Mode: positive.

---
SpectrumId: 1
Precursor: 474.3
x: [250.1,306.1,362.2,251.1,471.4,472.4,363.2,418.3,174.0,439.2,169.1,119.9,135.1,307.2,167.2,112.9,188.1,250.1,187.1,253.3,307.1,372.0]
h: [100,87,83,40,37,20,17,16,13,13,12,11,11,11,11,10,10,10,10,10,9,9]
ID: C28H45NO3P+; most likely C28H44NO3P as [M+H]+. No structure assigned. This scan alone may not settle the call. Confidence 0.70. Eluted at 443 s.
Chance of each structure for C28H44NO3P [M+H]+: CC(C)(C)c1ccc(OP(N)(=O)Oc2ccc(C(C)(C)C)cc2C(C)(C)C)c(C(C)(C)C)c1 (in silico) (0.11) | not listed (0.89)

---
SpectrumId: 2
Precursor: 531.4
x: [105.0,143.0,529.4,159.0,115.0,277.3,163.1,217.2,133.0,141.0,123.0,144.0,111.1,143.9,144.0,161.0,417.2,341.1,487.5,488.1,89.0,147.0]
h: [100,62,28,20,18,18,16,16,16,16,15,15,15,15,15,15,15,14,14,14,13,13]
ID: Tentative composition C30H59O5S+. Eluted at 452 s.

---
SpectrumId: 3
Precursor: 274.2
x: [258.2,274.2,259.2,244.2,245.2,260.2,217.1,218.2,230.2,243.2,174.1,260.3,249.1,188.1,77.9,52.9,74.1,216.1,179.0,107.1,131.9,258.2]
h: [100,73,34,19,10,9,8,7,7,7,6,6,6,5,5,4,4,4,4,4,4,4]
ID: C18H28NO+; most likely C18H27NO as [M+H]+. No structure assigned. This scan alone may not settle the call. Confidence 0.82. Eluted at 424 s.
Chance of each structure for C18H27NO [M+H]+: 5,7-ditert-butyl-2-propan-2-yl-1,3-benzoxazole, CC(C)c1nc2cc(C(C)(C)C)cc(C(C)(C)C)c2o1 (0.25) | CC(C)(C)c1cc(C2=NCCC2)cc(C(C)(C)C)c1O (in silico) (0.12) | 4,7-ditert-butyl-5-propan-2-ylfuro[2,3-c]pyridine, CC(C)c1nc(C(C)(C)C)c2occc2c1C(C)(C)C (0.03) | not listed (0.60)

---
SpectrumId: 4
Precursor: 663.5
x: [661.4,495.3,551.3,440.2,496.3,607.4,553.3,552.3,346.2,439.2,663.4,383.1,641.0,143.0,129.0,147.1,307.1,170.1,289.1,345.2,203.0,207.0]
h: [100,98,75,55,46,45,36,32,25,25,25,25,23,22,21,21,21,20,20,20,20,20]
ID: Composition C42H64O4P+; not identified further. Eluted at 437 s.

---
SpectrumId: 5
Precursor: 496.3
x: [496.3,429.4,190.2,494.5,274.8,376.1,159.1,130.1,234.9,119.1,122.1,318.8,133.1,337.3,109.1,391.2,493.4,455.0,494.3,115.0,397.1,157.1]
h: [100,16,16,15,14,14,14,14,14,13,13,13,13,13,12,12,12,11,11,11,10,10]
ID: Tentative composition C28H44NNaO3P+. This ion alone may not settle the call. Eluted at 444 s.

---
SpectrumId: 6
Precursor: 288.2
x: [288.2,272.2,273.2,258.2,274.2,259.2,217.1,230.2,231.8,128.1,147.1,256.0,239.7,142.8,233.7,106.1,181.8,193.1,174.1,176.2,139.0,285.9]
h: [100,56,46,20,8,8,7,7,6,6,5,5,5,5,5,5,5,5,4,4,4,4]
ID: Tentative composition C19H30NO+. This scan alone may not settle the call. Confidence 0.55. Eluted at 439 s.

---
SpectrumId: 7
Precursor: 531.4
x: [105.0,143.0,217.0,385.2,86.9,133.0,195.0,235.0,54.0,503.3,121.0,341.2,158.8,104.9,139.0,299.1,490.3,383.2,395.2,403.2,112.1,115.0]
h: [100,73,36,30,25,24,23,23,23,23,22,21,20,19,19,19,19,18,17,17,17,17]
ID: Tentative composition C30H59O5S+. Eluted at 412 s.

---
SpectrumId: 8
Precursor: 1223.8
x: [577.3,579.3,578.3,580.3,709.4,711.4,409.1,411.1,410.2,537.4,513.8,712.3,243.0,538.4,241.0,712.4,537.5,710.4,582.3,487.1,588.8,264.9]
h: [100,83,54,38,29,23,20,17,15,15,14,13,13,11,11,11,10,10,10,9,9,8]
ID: Tentative composition C62H108KN10O12+. This ion alone may not settle the call. Eluted at 416 s.

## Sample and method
Acquired on: maXis
Run details: run type: standard; dose: 10 µM; extract: methanol
Dataset: NIH Pharmacologically Active Library
